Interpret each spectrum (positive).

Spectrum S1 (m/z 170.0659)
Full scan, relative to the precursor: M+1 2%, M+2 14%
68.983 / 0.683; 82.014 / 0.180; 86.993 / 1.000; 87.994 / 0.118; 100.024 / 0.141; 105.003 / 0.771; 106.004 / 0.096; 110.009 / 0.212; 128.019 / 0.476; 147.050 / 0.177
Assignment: Probably not a sample metabolite as such: magnesium adduct ion, MgC6H12NO3+. Estimated probability 0.86. RT 0.0 min. CE 40.

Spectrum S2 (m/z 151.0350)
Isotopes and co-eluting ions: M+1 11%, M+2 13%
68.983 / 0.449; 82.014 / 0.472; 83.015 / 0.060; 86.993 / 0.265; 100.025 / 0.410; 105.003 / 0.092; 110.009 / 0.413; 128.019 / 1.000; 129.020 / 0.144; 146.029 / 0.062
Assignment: Probably not a sample metabolite as such: magnesium adduct ion, MgC5H7N2O2+. Estimated probability 0.79. RT 0.0 min. CE 40.

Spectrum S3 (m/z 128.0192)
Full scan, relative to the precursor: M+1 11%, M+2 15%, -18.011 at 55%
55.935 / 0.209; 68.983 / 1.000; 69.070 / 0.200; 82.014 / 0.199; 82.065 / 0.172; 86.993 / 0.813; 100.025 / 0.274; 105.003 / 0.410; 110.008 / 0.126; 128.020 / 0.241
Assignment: Probably not a sample metabolite as such: magnesium adduct ion, MgC3H6NO3+. Estimated probability 0.82. RT 0.0 min. CE 40.

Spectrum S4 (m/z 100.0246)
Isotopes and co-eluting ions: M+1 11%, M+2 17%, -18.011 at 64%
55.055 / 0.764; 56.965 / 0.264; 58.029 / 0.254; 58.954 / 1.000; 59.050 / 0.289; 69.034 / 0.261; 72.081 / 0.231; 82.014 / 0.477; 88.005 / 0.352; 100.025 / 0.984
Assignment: Precursor loses H2O to 82.014. RT 0.0 min. CE 40.

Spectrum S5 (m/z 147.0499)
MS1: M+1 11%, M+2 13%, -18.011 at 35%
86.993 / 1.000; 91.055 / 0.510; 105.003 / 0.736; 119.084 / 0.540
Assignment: Probably not a sample metabolite as such: magnesium adduct ion, MgC4H11O4+. A better scan would help confirm this. Estimated probability 0.78. RT 0.1 min. CE 40.

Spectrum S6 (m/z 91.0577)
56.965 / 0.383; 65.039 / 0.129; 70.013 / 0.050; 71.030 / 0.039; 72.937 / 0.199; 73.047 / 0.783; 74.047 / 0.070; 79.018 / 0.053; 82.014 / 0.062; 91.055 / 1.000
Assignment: Likely siloxane background ion. Estimated probability 0.95. The spectrum may be mixed. RT 0.1 min. CE 40.

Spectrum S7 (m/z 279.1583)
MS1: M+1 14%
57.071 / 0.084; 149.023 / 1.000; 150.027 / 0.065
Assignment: Main product ions: 149.023 C8H5O3+, 57.071 C4H9+. C16H23O4+; most likely C16H22O4 as [M+H]+. No structure assigned. Class: Benzene and substituted derivatives. Estimated probability 0.99. RT 0.1 min. CE 40.
Possible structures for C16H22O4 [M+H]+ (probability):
  Dibutyl phthalate, CCCCOC(=O)c1ccccc1C(=O)OCCCC 30%
  Diisobutyl phthalate, CC(C)COC(=O)c1ccccc1C(=O)OCC(C)C 8%
  none of these 62%

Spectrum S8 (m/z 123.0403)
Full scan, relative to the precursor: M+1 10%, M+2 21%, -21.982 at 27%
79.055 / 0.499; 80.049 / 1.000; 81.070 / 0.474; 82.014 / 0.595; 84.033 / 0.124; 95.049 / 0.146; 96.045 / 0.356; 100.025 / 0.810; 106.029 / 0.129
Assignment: Probably not a sample metabolite as such: magnesium adduct ion, MgC4H7N2O+. Estimated probability 0.75. RT 0.1 min. CE 40.

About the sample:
Organism: Homo sapiens
Mass spectrometer: Thermo Q Exactive HF-X Orbitrap
Genotype: ESRP1 knockdown (shRNA)
Strain: SNU-668 Erastin-resistant
Method: positive ion mode
Material: gastric cancer cells
Sample: chromatography: Reversed phase; ACQUITY UPLC HSS T3 (100 x 2.1 mm, 1.8 µm); sample source: siESRP1_3
Title: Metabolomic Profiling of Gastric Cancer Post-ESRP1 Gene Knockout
